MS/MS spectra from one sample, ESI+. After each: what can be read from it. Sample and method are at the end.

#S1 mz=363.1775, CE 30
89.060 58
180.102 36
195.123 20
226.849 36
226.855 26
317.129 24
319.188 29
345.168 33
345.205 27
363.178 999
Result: The ion is C15H32KO7+. Another ion of the same compound would help confirm this.

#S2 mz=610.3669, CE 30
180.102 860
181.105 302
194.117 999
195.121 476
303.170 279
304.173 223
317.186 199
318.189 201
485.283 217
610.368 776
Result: Ion formula probably C34H49N4O6+. What was isolated is the M+1 isotope of that ion. Confidence 0.70.

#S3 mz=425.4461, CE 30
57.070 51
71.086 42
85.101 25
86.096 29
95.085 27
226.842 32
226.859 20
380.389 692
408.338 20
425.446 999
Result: [M+H]+ of C27H56N2O; a weak lead is N-[3-(dimethylamino)propyl]docosanamide, CCCCCCCCCCCCCCCCCCCCCC(=O)NCCCN(C)C or something close to it. Confidence 0.70.
Candidates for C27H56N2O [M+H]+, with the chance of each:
N-[3-(dimethylamino)propyl]docosanamide, CCCCCCCCCCCCCCCCCCCCCC(=O)NCCCN(C)C 0.70
something else 0.30
Assigned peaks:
m/z 57.070 C4H9+
m/z 71.086 C5H11+
m/z 86.096 C5H12N+
m/z 380.389 C25H50NO+ (C2H7N lost)
m/z 425.446 C27H57N2O+ precursor

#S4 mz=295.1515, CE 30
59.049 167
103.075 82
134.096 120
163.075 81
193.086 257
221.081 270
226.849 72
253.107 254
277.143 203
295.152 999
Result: Fragments with one fitting formula: 134.096 C9H12N+, 103.075 C5H11O2+, 59.049 C3H7O+.

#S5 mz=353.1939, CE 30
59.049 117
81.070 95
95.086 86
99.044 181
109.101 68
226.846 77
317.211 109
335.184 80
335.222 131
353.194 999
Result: Neutral losses: H2O to 335.184. Fragments with one fitting formula: 109.101 C8H13+, 99.044 C5H7O2+, 95.086 C7H11+, 81.070 C6H9+, 59.049 C3H7O+.

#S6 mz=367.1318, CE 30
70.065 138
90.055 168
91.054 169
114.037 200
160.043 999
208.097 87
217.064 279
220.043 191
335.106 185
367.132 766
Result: [M+H]+ of C17H22N2O5S, probably COC(=O)C(NC(=O)Cc1ccccc1)C1NC(C(=O)O)C(C)(C)S1. Class: Carboxylic acids and derivatives. Confidence 0.71.
Candidates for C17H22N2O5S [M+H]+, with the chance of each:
COC(=O)C(NC(=O)Cc1ccccc1)C1NC(C(=O)O)C(C)(C)S1 0.71
something else 0.29
Assigned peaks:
m/z 70.065 C4H8N+
m/z 90.055 C3H8NO2+
m/z 91.054 C7H7+ benzyl/tropylium
m/z 114.037 C5H8NS+
m/z 160.043 C6H10NO2S+
m/z 208.097 C11H14NO3+ (C6H9NO2S lost)
m/z 220.043 C11H10NO2S+ (C6H13NO3 lost)
m/z 335.106 C16H19N2O4S+ (CH4O lost)
m/z 367.132 C17H23N2O5S+ precursor

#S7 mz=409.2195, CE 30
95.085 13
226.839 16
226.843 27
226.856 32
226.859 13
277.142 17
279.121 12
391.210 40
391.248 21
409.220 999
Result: Ion formula probably C20H34NaO7+. Confidence 0.82.
Assigned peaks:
m/z 95.085 C7H11+
m/z 277.142 C14H22NaO4+ (C6H12O3 lost)
m/z 279.121 C13H20NaO5+ (C7H14O2 lost)
m/z 391.210 C20H32NaO6+ (H2O lost)
m/z 409.220 C20H34NaO7+ precursor

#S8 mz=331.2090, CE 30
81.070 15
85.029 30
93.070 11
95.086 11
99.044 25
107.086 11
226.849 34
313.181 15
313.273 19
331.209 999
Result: Likely formula C15H32O6 ([M+Na]+, ion C15H32NaO6+). Another ion of the same compound would help confirm this. Confidence 0.90.
Assigned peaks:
m/z 81.070 C6H9+
m/z 85.029 C4H5O2+
m/z 93.070 C7H9+
m/z 95.086 C7H11+
m/z 99.044 C5H7O2+
m/z 107.086 C8H11+
m/z 331.209 C15H32NaO6+ precursor

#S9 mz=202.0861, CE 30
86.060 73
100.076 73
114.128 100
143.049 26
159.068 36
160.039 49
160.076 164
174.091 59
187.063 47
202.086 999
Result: Ion formula probably C12H12NO2+. Confidence 0.89.
Assigned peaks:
m/z 86.060 C4H8NO+ (C8H4O lost)
m/z 143.049 C10H7O+ (C2H5NO lost)
m/z 159.068 C10H9NO+•
m/z 160.039 C9H6NO2+ (C3H6 lost)
m/z 160.076 C10H10NO+ (C2H2O lost)
m/z 174.091 C11H12NO+ (CO lost)
m/z 187.063 C11H9NO2+•
m/z 202.086 C12H12NO2+ precursor

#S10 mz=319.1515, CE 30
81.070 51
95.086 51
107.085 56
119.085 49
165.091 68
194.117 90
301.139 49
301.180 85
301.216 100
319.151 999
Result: The ion is C16H24NaO5+. Another ion of the same compound would help confirm this. Confidence 0.94.
Assigned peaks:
m/z 81.070 C6H9+
m/z 95.086 C7H11+
m/z 107.085 C8H11+
m/z 119.085 C9H11+
m/z 165.091 C10H13O2+ (C6H11NaO3 lost)
m/z 319.151 C16H24NaO5+ precursor

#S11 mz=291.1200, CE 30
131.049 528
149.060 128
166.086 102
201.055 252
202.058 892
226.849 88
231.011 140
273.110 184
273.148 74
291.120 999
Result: The ion is C14H20NaO5+. Another ion of the same compound would help confirm this.

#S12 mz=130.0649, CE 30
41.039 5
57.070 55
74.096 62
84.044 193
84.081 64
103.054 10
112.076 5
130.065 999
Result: Ion formula probably C9H8N+. The call may need more than this one scan.

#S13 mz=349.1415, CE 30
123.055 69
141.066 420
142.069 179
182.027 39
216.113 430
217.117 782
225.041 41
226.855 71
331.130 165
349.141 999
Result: Ion formula probably C17H26KO5+. Another ion of the same compound would help confirm this.

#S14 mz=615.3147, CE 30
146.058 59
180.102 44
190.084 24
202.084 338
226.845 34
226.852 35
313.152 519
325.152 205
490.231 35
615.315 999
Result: [M+Na]+ of C33H44N4O6, probably Urobilinogen, CCC1=C(C)C(Cc2[nH]c(Cc3[nH]c(CC4NC(=O)C(C)=C4CC)c(C)c3CCC(=O)O)c(CCC(=O)O)c2C)NC1=O. Class: Tetrapyrroles and derivatives. Confidence 0.73.
Candidates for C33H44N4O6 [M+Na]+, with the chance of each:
Urobilinogen, CCC1=C(C)C(Cc2[nH]c(Cc3[nH]c(CC4NC(=O)C(C)=C4CC)c(C)c3CCC(=O)O)c(CCC(=O)O)c2C)NC1=O 0.73
CCC1=C(C)C(Cc2[nH]c(Cc3[nH]c(CC4NC(=O)C(CC)=C4C)c(C)c3CCC(=O)O)c(CCC(=O)O)c2C)NC1=O 0.08
something else 0.19
Assigned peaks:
m/z 146.058 C7H9NNaO+
m/z 180.102 C10H14NO2+
m/z 190.084 C9H13NNaO2+
m/z 202.084 C10H13NNaO2+
m/z 313.152 C16H22N2NaO3+
m/z 325.152 C17H22N2NaO3+
m/z 490.231 C26H33N3NaO5+ (C7H11NO lost)
m/z 615.315 C33H44N4NaO6+ precursor

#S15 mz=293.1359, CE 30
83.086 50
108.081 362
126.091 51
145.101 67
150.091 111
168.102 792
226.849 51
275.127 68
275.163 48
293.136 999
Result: Fragments with one fitting formula: 168.102 C9H14NO2+, 150.091 C9H12NO+, 126.091 C7H12NO+, 108.081 C7H10N+, 83.086 C6H11+.

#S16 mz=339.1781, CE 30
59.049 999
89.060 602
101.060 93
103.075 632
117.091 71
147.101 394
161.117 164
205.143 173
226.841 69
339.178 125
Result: Fragments with one fitting formula: 161.117 C8H17O3+, 147.101 C7H15O3+, 117.091 C6H13O2+, 103.075 C5H11O2+, 101.060 C5H9O2+, 89.060 C4H9O2+, 59.049 C3H7O+. Often a marker: 89.060 (polyethylene glycol unit); isomers are possible.

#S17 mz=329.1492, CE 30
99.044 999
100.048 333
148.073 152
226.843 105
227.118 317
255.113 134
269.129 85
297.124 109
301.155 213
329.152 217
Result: Ion formula probably C18H21N2O4+. The call may need more than this one scan. Confidence 0.55.
Candidates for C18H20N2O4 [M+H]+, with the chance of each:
C=CC1=C(C)C(=O)NC1=Cc1[nH]c(C=O)c(CCC(=O)OC)c1C 0.10
C=CC1=C(C)C(=Cc2[nH]c(C=O)c(CCC(=O)OC)c2C)NC1=O 0.03
something else 0.87
Assigned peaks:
m/z 99.044 C5H7O2+
m/z 227.118 C14H15N2O+ (C4H6O3 lost)
m/z 255.113 C15H15N2O2+ (C3H6O2 lost)
m/z 269.129 C16H17N2O2+ (C2H4O2 lost)
m/z 297.124 C17H17N2O3+ (CH4O lost)
m/z 301.155 C17H21N2O3+ (CO lost)
m/z 329.152 C18H21N2O4+ precursor

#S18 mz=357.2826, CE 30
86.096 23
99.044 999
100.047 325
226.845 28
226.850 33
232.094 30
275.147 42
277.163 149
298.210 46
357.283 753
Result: The ion is C20H38NO4+. What was isolated is the M+1 isotope of that ion. Confidence 0.93.

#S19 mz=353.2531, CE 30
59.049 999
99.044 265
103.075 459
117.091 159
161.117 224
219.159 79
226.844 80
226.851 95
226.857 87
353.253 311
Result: Likely formula C17H36O7 ([M+H]+, ion C17H37O7+). Confidence 0.83.
Candidates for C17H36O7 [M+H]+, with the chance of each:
CC(O)COC(C)COC(C)COC(C)COC(C)COC(C)O 0.27
CCOCC(O)COC(C)COC(C)COC(C)COC(C)CO 0.04
something else 0.69
Assigned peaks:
m/z 59.049 C3H7O+
m/z 99.044 C5H7O2+
m/z 103.075 C5H11O2+
m/z 117.091 C6H13O2+
m/z 161.117 C8H17O3+ (C9H20O4 lost)
m/z 219.159 C11H23O4+ (C6H14O3 lost)
m/z 353.253 C17H37O7+ precursor

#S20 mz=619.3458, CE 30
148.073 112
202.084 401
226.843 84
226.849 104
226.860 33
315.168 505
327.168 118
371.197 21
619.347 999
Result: [M+Na]+ of C33H48N4O6, probably Stercobilinogen, CCC1C(=O)NC(Cc2[nH]c(Cc3[nH]c(CC4NC(=O)C(C)C4CC)c(C)c3CCC(=O)O)c(CCC(=O)O)c2C)C1C. Confidence 0.75.
Candidates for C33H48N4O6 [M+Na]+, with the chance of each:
Stercobilinogen, CCC1C(=O)NC(Cc2[nH]c(Cc3[nH]c(CC4NC(=O)C(C)C4CC)c(C)c3CCC(=O)O)c(CCC(=O)O)c2C)C1C 0.75
something else 0.25
Assigned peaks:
m/z 148.073 C7H11NNaO+
m/z 202.084 C10H13NNaO2+
m/z 315.168 C16H24N2NaO3+
m/z 327.168 C17H24N2NaO3+
m/z 371.197 C21H27N2O4+
m/z 619.347 C33H48N4NaO6+ precursor

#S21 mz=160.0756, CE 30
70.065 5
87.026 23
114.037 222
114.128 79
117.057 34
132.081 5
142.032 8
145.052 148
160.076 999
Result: Likely formula C10H9NO ([M+H]+, ion C10H10NO+).

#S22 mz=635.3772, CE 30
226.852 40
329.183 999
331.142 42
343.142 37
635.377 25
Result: Tentative formulas, best first: C34H52N4NaO6+ (89% of fragment height).

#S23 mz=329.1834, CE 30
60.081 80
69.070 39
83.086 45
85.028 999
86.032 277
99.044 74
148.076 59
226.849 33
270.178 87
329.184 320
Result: Likely formula C17H26N2O3 ([M+Na]+, ion C17H26N2NaO3+). Another ion of the same compound would help confirm this. Confidence 0.75.
Assigned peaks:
m/z 60.081 C3H10N+
m/z 83.086 C6H11+
m/z 85.028 C4H5O2+
m/z 99.044 C5H7O2+
m/z 148.076 C9H10NO+ (C8H16NNaO2 lost)
m/z 329.184 C17H26N2NaO3+ precursor

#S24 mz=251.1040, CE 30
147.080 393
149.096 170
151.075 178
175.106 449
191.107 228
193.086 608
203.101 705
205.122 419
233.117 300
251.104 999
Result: Neutral losses: CH4S to 203.101. Fragments with one fitting formula: 151.075 C9H11O2+, 149.096 C10H13O+.

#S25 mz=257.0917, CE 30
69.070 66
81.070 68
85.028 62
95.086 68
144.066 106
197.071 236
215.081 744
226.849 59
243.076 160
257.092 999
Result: Ion formula probably C14H13N2O3+. Confidence 0.62.
Candidates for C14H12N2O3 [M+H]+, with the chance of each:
Harmic Acid Methyl Ester, COC(=O)c1nccc2c1[nH]c1cc(OC)ccc12 0.07
methyl 6-methoxy-9H-pyrido[3,4-b]indole-1-carboxylate, COC(=O)c1nccc2c1[nH]c1ccc(OC)cc12 0.03
something else 0.90
Assigned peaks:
m/z 81.070 C6H9+ (C8H4N2O3 lost)
m/z 85.028 C4H5O2+ (C10H8N2O lost)
m/z 197.071 C12H9N2O+ (C2H4O2 lost)
m/z 215.081 C12H11N2O2+ (C2H2O lost)
m/z 243.076 C13H11N2O3+ (CH2 lost)
m/z 257.092 C14H13N2O3+ precursor

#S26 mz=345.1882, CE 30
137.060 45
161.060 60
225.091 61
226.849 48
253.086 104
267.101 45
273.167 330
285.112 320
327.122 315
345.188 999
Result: Fragments with one fitting formula: 137.060 C8H9O2+.

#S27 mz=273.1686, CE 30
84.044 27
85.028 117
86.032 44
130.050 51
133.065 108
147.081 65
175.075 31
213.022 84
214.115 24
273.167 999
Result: Fragments with one fitting formula: 85.028 C4H5O2+, 84.044 C4H6NO+. Often a marker: 84.044 (glutamate or glutamine fragment); isomers are possible.

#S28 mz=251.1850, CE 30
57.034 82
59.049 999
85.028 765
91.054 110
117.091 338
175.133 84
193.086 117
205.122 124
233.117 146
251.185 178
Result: Likely formula C12H26O5 ([M+H]+, ion C12H27O5+). Class: Organooxygen compounds. Confidence 0.88.
Candidates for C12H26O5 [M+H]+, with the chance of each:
Tetrapropylene glycol, CC(O)COC(C)COC(C)COC(C)CO 0.38
CC(O)COC(C)COCC(C)OCC(C)O 0.05
something else 0.57
Assigned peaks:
m/z 57.034 C3H5O+ (C9H22O4 lost)
m/z 59.049 C3H7O+ (C9H20O4 lost)
m/z 85.028 C4H5O2+ (C8H22O3 lost)
m/z 91.054 C7H7+ (C5H20O5 lost)
m/z 117.091 C6H13O2+ (C6H14O3 lost)
m/z 175.133 C9H19O3+ (C3H8O2 lost)
m/z 251.185 C12H27O5+ precursor

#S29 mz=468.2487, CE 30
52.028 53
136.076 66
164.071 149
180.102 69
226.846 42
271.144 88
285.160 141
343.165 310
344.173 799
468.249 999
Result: Tentative formulas, best first: C26H34N3O5+ (91% of fragment height). Top candidate: [M+H]+ of C26H33N3O5. If C26H34N3O5+: main product ions: 343.165 C19H23N2O4+, 285.160 C17H21N2O2+, 271.144 C16H19N2O2+, 180.102 C10H14NO2+, 164.071 C9H10NO2+, 136.076 C8H10NO+.

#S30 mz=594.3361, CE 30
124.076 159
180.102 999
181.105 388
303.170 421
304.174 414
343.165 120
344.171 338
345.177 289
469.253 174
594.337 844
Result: [M+H]+ of C33H44N4O6; best candidate, uncertain: Urobilinogen, CCC1=C(C)C(Cc2[nH]c(Cc3[nH]c(CC4NC(=O)C(C)=C4CC)c(C)c3CCC(=O)O)c(CCC(=O)O)c2C)NC1=O. Class: Tetrapyrroles and derivatives. What was isolated is the M+1 isotope of that ion. Confidence 0.65.

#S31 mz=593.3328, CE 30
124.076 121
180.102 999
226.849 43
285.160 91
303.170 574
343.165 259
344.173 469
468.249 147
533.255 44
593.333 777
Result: [M+H]+ of C33H44N4O6; best candidate, uncertain: Urobilinogen, CCC1=C(C)C(Cc2[nH]c(Cc3[nH]c(CC4NC(=O)C(C)=C4CC)c(C)c3CCC(=O)O)c(CCC(=O)O)c2C)NC1=O. Class: Tetrapyrroles and derivatives. Confidence 0.69.
Candidates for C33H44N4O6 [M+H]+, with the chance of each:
Urobilinogen, CCC1=C(C)C(Cc2[nH]c(Cc3[nH]c(CC4NC(=O)C(C)=C4CC)c(C)c3CCC(=O)O)c(CCC(=O)O)c2C)NC1=O 0.69
CCC1=C(C)C(Cc2[nH]c(Cc3[nH]c(CC4NC(=O)C(CC)=C4C)c(C)c3CCC(=O)O)c(CCC(=O)O)c2C)NC1=O 0.06
something else 0.25
Assigned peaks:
m/z 124.076 C7H10NO+
m/z 180.102 C10H14NO2+
m/z 285.160 C17H21N2O2+
m/z 303.170 C17H23N2O3+
m/z 343.165 C19H23N2O4+
m/z 344.173 C19H24N2O4+•
m/z 468.249 C26H34N3O5+ (C7H11NO lost)
m/z 593.333 C33H45N4O6+ precursor

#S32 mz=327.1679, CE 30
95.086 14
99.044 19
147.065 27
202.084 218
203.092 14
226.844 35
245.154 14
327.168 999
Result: Ion formula probably C17H24N2NaO3+. May be an in-source fragment. Confidence 0.69.
Assigned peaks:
m/z 95.086 C7H11+
m/z 99.044 C5H7O2+
m/z 202.084 C10H13NNaO2+ (C7H11NO lost)
m/z 245.154 C16H21O2+ (CH3N2NaO lost)
m/z 327.168 C17H24N2NaO3+ precursor

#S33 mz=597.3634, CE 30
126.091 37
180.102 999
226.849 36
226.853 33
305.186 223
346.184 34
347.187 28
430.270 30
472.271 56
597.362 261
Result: [M+H]+ of C33H48N4O6, probably Stercobilinogen, CCC1C(=O)NC(Cc2[nH]c(Cc3[nH]c(CC4NC(=O)C(C)C4CC)c(C)c3CCC(=O)O)c(CCC(=O)O)c2C)C1C. Confidence 0.75.
Candidates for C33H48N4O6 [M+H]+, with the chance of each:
Stercobilinogen, CCC1C(=O)NC(Cc2[nH]c(Cc3[nH]c(CC4NC(=O)C(C)C4CC)c(C)c3CCC(=O)O)c(CCC(=O)O)c2C)C1C 0.75
something else 0.25
Assigned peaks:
m/z 180.102 C10H14NO2+
m/z 305.186 C17H25N2O3+
m/z 597.362 C33H49N4O6+ precursor

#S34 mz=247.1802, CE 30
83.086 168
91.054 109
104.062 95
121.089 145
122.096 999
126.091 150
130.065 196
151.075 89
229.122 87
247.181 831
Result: Tentative formulas, best first: C15H23N2O+ (84% of fragment height). Top candidate: [M+H]+ of C15H22N2O. If C15H23N2O+: main product ions: 130.065 C9H8N+, 126.091 C7H12NO+, 122.096 C8H12N+, 91.054 C7H7+, 83.086 C6H11+.
